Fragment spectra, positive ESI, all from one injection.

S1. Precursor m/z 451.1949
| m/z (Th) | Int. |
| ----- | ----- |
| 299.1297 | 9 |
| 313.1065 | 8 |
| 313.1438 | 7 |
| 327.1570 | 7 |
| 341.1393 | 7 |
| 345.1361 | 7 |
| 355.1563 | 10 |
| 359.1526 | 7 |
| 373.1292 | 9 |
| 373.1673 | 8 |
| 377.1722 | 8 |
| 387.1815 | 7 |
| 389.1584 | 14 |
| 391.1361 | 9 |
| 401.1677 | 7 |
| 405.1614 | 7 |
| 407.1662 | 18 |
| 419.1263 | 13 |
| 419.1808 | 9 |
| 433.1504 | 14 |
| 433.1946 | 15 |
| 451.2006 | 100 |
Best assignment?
Ion formula probably C23H31O9+. Observed at 5.6 min.

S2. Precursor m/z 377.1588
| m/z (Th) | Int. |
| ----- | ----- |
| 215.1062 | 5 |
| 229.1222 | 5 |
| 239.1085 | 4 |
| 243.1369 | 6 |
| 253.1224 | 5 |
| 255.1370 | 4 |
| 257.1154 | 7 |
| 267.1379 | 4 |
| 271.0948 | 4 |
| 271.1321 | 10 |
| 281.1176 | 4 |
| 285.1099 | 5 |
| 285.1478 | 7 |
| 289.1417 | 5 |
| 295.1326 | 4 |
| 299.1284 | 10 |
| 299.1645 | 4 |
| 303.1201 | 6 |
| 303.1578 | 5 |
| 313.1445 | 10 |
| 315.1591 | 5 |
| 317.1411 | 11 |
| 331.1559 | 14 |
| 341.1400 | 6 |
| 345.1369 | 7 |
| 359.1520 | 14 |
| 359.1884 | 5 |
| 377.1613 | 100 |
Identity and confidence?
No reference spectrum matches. No confident formula. Precursor loses C2H2O3 to 303.1578, C6H10O5 to 215.1062. Observed at 5.6 min.

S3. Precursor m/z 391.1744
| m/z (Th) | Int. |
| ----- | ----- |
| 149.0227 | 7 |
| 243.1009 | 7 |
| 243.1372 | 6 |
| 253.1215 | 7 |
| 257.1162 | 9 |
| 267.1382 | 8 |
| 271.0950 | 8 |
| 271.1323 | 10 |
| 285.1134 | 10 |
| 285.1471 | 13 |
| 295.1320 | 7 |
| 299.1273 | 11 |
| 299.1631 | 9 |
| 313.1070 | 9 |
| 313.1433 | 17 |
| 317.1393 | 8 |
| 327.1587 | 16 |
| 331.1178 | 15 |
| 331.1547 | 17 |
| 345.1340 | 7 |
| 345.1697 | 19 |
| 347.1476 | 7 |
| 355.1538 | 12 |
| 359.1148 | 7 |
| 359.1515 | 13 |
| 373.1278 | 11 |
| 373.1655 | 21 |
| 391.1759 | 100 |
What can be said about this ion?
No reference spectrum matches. Candidate ion formulas, none certain: C22H23N4O3+ 0.15. Precursor loses 2 H2O to 355.1538, CH2O2 + H2O to 327.1587. Observed at 5.6 min.

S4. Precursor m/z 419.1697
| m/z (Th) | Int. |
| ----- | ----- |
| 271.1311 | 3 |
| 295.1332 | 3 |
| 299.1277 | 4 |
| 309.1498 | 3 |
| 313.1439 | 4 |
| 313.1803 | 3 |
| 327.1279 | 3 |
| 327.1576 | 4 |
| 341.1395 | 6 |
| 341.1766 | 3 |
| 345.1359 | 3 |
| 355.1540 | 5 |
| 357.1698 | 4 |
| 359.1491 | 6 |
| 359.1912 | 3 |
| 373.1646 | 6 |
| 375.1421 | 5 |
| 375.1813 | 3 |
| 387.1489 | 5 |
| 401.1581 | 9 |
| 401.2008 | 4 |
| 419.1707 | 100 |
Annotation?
Ion formula C22H27O8+; adduct and structure open. This scan alone may not settle the call. Observed at 5.6 min.

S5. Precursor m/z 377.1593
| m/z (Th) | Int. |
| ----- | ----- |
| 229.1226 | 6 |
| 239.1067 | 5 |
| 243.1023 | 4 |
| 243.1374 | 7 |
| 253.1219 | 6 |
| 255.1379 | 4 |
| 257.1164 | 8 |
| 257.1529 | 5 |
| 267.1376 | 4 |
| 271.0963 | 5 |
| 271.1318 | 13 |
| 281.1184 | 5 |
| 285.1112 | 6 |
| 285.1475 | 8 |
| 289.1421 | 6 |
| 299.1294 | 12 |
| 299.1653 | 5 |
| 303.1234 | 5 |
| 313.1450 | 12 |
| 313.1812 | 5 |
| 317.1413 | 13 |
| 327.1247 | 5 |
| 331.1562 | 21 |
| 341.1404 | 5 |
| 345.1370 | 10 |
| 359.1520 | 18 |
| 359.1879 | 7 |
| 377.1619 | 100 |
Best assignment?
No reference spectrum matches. No confident formula. Observed at 5.6 min.

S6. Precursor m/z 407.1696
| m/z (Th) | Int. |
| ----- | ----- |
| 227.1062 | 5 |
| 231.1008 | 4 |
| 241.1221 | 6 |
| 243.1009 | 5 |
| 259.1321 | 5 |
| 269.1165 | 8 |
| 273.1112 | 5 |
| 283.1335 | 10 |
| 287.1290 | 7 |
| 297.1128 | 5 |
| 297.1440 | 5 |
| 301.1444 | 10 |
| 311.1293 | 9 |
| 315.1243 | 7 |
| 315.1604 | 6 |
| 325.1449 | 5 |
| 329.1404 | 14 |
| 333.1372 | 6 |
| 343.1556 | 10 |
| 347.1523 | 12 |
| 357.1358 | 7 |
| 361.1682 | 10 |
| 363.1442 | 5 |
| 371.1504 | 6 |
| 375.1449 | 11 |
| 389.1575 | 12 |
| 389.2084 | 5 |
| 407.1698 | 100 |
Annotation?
Likely formula C21H26O8 ([M+H]+, ion C21H27O8+). Observed at 5.7 min.

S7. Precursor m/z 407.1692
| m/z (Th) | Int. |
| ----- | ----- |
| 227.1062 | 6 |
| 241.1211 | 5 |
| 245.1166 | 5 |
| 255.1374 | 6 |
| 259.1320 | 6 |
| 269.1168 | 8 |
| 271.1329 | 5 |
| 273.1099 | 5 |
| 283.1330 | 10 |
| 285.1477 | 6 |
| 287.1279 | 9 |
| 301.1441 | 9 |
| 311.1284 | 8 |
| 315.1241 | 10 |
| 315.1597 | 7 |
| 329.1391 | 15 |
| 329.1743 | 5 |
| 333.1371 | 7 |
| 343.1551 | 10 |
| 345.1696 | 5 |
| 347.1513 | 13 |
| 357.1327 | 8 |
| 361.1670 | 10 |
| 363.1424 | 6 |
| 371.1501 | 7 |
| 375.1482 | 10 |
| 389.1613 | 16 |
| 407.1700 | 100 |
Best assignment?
Ion formula probably C21H27O8+. This scan alone may not settle the call. Observed at 5.7 min.

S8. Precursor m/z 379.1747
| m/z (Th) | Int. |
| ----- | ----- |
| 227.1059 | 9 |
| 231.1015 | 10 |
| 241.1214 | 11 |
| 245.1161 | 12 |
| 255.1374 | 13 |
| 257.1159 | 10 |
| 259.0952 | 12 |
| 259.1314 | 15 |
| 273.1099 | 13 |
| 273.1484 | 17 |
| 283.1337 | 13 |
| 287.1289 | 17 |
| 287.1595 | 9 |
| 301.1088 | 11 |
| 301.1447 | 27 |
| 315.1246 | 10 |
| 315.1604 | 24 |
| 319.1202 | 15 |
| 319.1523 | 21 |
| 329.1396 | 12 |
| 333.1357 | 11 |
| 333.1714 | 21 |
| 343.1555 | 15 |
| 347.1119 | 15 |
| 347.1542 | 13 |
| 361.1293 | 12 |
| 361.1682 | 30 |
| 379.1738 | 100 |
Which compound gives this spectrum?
Ion formula C20H27O7+; adduct and structure open. This scan alone may not settle the call. Observed at 5.7 min.

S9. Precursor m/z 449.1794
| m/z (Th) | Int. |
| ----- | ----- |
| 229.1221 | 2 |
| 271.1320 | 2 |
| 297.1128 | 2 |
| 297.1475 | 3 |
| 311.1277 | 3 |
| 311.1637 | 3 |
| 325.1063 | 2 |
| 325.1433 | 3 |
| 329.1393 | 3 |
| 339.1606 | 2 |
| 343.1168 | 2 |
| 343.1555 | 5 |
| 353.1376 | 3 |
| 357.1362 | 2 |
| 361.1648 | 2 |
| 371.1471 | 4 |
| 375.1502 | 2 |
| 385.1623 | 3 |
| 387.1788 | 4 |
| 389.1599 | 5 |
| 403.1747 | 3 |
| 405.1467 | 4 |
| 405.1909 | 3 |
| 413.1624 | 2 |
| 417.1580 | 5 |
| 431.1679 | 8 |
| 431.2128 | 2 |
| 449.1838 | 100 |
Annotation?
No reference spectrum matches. Candidate ion formulas, none certain: C20H31N2NaO6P+ 0.28; C24H25N4O5+ 0.13. Precursor loses H2O to 431.1679, CH2O2 + H2O to 385.1623. Observed at 5.7 min.

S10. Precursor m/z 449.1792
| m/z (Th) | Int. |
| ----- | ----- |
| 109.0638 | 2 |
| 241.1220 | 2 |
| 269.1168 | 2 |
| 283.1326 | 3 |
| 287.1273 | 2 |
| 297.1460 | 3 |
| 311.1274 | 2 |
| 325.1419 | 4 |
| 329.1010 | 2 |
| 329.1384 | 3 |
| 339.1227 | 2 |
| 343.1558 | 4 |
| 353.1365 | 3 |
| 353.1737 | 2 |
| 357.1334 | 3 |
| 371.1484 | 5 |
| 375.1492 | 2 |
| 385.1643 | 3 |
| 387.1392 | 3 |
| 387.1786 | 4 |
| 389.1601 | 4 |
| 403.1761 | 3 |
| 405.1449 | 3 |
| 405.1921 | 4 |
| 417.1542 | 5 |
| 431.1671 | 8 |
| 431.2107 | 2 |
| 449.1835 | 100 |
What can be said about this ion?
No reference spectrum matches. No confident formula. Precursor loses H2O to 431.1671, C6H10O5 to 287.1273, C6H12O6 to 269.1168. Observed at 5.8 min.

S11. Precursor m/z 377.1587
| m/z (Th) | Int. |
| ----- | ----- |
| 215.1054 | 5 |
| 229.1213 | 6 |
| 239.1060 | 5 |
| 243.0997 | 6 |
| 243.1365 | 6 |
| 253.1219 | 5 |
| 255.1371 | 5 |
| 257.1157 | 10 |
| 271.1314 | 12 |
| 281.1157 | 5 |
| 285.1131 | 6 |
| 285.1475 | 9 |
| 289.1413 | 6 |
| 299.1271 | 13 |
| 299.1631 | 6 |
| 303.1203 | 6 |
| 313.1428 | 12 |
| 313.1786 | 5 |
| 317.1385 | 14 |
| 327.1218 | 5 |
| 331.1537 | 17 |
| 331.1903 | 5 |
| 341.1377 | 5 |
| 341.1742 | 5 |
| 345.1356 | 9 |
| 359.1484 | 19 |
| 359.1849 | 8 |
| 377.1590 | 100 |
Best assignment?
Likely formula C20H24O7 ([M+H]+, ion C20H25O7+). Estimated probability 0.81. Observed at 5.8 min.
Peak formulas, by exact mass: m/z 377.1590 precursor | m/z 359.1484 C20H23O6+ | m/z 341.1377 C20H21O5+ | m/z 331.1537 C19H23O5+ | m/z 327.1218 C19H19O5+ | m/z 313.1428 C19H21O4+ | m/z 303.1203 C17H19O5+ | m/z 299.1631 C19H23O3+ | m/z 299.1271 C18H19O4+ | m/z 289.1413 C17H21O4+ | m/z 285.1475 C18H21O3+ | m/z 281.1157 C18H17O3+ | m/z 271.1314 C17H19O3+ | m/z 257.1157 C16H17O3+ | m/z 255.1371 C17H19O2+ | m/z 253.1219 C17H17O2+ | m/z 243.1365 C16H19O2+ | m/z 243.0997 C15H15O3+ | m/z 239.1060 C16H15O2+ | m/z 229.1213 C15H17O2+ | m/z 215.1054 C14H15O2+

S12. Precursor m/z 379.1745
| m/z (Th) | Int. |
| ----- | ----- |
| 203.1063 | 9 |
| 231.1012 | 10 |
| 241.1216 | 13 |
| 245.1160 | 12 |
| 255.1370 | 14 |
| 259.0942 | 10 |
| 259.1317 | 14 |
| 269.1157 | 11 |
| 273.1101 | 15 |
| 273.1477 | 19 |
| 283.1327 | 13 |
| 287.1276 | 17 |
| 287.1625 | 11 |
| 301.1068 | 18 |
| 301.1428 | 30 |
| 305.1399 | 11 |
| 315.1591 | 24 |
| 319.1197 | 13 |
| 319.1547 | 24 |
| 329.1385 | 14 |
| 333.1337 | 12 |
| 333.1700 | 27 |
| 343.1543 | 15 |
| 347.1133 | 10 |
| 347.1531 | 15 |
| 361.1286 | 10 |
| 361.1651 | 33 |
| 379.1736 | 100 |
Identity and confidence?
Likely formula C20H26O7 ([M+H]+, ion C20H27O7+). Estimated probability 0.96. Observed at 5.8 min.
Peak formulas, by exact mass: m/z 379.1736 precursor | m/z 315.1591 C19H23O4+ | m/z 301.1428 C18H21O4+ | m/z 301.1068 C17H17O5+ | m/z 287.1625 C18H23O3+ | m/z 287.1276 C17H19O4+ | m/z 283.1327 C18H19O3+ | m/z 273.1477 C17H21O3+ | m/z 273.1101 C16H17O4+ | m/z 269.1157 C17H17O3+ | m/z 259.1317 C16H19O3+ | m/z 255.1370 C17H19O2+ | m/z 245.1160 C15H17O3+ | m/z 241.1216 C16H17O2+ | m/z 231.1012 C14H15O3+ | m/z 203.1063 C13H15O2+

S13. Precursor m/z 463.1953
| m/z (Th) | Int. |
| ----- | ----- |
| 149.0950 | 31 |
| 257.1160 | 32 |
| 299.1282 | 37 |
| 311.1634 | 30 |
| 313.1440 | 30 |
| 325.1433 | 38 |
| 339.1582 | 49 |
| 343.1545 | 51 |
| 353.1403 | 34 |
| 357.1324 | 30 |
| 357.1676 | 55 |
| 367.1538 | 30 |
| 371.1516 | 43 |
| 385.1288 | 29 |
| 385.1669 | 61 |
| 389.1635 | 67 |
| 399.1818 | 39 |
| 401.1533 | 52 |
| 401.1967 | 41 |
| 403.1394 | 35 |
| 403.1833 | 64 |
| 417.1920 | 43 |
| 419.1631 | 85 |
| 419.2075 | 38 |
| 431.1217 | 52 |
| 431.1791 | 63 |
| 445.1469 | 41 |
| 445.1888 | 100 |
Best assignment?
Ion formula C24H31O9+; adduct and structure open. This scan alone may not settle the call. Observed at 5.8 min.

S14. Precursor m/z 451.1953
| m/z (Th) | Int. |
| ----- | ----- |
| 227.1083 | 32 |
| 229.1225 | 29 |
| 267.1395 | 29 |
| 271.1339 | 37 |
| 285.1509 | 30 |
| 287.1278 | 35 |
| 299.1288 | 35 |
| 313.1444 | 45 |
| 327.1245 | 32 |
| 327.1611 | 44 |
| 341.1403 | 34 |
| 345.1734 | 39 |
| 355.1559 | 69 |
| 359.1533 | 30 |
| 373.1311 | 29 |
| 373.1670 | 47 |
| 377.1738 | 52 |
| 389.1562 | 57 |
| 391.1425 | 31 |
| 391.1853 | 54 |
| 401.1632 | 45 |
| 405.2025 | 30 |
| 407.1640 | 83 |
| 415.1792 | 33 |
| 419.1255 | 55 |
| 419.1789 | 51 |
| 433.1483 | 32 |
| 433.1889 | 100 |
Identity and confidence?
Ion formula probably C23H31O9+. This scan alone may not settle the call. Observed at 5.9 min.

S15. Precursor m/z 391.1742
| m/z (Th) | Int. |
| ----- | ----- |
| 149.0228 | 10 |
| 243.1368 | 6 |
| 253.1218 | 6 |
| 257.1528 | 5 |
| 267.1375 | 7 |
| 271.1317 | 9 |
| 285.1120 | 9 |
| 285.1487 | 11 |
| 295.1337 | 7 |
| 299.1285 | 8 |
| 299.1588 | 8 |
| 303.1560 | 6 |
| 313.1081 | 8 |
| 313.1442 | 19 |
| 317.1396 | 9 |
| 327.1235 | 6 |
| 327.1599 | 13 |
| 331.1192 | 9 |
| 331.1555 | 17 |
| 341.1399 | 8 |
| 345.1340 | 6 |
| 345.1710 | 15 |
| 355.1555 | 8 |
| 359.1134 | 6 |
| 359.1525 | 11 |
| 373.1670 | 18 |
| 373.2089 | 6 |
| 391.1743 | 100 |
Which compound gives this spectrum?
Ion formula C21H27O7+; adduct and structure open. This scan alone may not settle the call. Observed at 5.9 min.

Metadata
Source given for the study: environmental samples
Instrument: Q Exactive
Setting: Eastern Tropical North Pacific, deep water (>500 m)
Material: deep seawater dissolved organic matter
Data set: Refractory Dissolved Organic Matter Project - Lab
Keywords: dissolved organic matter
Repository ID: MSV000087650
